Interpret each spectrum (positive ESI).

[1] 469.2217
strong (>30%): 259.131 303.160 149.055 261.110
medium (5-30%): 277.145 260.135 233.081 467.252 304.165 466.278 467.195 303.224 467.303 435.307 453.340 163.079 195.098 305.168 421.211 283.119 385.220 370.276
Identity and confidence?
Ion formula probably C27H33O7+. Eluted at 240 s.
Peak assignments: m/z 233.081 C13H13O4+ | m/z 259.131 C16H19O3+ | m/z 261.110 C15H17O4+ | m/z 277.145 C16H21O4+ | m/z 283.119 C14H19O6+ | m/z 303.160 C18H23O4+

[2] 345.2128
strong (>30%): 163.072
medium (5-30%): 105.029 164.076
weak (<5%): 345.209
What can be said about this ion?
Formula candidates: C15H29N4O5+ 0.14. Eluted at 271 s.

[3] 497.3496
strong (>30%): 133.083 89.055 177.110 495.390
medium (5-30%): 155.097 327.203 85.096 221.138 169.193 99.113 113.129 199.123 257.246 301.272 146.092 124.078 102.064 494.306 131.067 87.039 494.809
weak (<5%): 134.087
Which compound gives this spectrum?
Fragments with one fitting formula: 169.193 C12H25+, 102.064 C3H8N3O+. Eluted at 285 s.

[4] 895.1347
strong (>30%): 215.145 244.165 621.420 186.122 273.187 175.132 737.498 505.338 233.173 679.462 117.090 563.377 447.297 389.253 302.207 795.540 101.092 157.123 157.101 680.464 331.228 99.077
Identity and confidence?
Fragments with one fitting formula: 157.123 C9H17O2+, 157.101 C12H13+. Eluted at 422 s.

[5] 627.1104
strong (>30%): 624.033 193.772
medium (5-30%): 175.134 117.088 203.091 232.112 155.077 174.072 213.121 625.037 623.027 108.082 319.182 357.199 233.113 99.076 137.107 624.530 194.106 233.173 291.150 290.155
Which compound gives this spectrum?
Fragments with one fitting formula: 137.107 C8H13N2+, 108.082 C7H10N+. Eluted at 434 s.

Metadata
Acquired on: maXis
This injection: run type: blank
Data set: DrugMetabolism
Tags: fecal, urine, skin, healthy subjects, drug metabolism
